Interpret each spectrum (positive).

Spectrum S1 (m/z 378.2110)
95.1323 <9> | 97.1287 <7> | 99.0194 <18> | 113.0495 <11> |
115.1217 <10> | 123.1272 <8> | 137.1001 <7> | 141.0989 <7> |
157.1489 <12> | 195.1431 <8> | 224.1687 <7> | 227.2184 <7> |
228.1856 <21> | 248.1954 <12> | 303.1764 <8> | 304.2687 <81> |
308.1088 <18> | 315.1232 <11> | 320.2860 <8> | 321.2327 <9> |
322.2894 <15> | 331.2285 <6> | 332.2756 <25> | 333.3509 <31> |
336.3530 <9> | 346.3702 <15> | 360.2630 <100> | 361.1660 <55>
Low-mass fragments fit 115.1217 C6H15N2+. tR 15.7 min.

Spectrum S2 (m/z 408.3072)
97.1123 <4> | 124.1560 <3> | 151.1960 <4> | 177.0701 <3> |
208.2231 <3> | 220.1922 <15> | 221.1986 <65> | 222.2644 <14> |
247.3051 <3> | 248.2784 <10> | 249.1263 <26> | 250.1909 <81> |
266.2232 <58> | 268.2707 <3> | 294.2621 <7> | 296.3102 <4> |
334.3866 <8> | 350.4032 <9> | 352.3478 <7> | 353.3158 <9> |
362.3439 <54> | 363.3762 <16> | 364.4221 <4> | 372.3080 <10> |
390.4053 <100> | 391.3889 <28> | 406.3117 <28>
Ion formula probably C22H43NNaO4+. This ion alone may not settle the call. Much of the strong signal is not assigned to this ion. tR 26.2 min.

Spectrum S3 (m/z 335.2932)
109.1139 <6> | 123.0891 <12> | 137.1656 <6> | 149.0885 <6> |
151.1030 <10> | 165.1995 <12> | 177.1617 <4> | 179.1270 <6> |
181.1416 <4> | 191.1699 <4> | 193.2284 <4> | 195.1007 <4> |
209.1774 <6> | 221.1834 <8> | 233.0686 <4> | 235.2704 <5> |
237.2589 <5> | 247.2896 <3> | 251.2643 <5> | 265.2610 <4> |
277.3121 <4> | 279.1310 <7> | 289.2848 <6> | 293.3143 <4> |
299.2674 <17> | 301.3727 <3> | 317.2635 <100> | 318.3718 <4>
Ion formula probably C22H39O2+. This scan alone may not settle the call. tR 18.9 min.

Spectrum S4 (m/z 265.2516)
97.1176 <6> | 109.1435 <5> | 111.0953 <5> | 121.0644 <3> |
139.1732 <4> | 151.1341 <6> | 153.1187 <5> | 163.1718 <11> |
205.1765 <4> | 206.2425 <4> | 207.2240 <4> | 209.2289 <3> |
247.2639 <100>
Ion formula probably C18H33O+. This ion alone may not settle the call. Much of the strong signal is not assigned to this ion. tR 22.2 min.

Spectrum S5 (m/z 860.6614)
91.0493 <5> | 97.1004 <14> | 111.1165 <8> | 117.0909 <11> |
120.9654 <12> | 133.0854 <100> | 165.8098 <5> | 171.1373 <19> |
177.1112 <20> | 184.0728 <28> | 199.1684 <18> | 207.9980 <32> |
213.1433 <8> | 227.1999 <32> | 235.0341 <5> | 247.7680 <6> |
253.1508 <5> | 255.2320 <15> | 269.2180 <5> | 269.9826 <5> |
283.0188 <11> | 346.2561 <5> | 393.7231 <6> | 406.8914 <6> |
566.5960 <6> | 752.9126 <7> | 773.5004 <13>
Low-mass fragments fit 117.0909 C6H13O2+, 111.1165 C8H15+, 97.1004 C7H13+. tR 30.0 min.

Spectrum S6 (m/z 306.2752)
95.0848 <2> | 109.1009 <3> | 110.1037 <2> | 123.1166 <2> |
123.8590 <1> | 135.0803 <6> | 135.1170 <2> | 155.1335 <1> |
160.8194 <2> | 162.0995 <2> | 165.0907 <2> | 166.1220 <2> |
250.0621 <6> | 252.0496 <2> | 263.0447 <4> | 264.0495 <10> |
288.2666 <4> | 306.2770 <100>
Low-mass fragments fit 95.0848 C7H11+. tR 28.5 min.

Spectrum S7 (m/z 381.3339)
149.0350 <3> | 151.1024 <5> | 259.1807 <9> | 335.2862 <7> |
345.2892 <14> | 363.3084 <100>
Composition C24H45O3+; not identified further. This scan alone may not settle the call. Much of the strong signal is not assigned to this ion. tR 21.7 min.

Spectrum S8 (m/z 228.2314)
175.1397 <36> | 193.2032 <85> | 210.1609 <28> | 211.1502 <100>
Ion formula probably C14H30NO+. This scan alone may not settle the call. Much of the strong signal is not assigned to this ion. tR 16.6 min.

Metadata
Sample origin: Homo sapiens
Acquired on: LTQ Orbitrap Velos
Method: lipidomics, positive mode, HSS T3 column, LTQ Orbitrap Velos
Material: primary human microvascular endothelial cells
Treatment: icMERS-CoV infection
Extract: MPLEx chloroform phase (lipids)
Time: 12 h
Data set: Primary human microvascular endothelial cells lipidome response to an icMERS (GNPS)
